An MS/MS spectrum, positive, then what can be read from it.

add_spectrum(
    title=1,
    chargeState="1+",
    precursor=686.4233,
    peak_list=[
    (174.1240, 249, "C7H16N3O2+"),
    (183.1495, 547, "C10H19N2O+"),
    (211.1441, 662, "C11H19N2O2+"),
    (227.1028, 673, "C10H15N2O4+"),
    (231.0978, 209, "C9H15N2O5+"),
    (247.1293, 202),
    (288.1186, 221, "C11H18N3O6+"),
    (288.1924, 194),
    (358.1978, 677),
    (457.2658, 308, "C21H37N4O7+"),
    (560.3546, 437, "C28H46N7O5+"),
    (668.4135, 1018, "C35H54N7O6+"),
    (669.4178, 245),
    (686.4243, 9999, "C35H56N7O7+ (precursor)")
]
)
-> Best ion formula, uncertain: C35H56N7O7+. Class: Carboxylic acids and derivatives. RT 143 s.

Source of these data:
Sample origin: Streptomyces sp.
Acquired on: Q Exactive
Study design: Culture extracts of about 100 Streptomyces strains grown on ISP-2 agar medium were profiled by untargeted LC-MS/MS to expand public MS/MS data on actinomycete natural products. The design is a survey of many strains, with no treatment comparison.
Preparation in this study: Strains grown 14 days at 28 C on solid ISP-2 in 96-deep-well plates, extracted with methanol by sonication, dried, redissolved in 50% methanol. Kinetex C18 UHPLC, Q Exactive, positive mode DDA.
Run details: time: 14 days; method: C18 reversed phase, positive mode DDA, Q Exactive; extract: methanol; material: culture extract; medium: ISP-2 agar
Project: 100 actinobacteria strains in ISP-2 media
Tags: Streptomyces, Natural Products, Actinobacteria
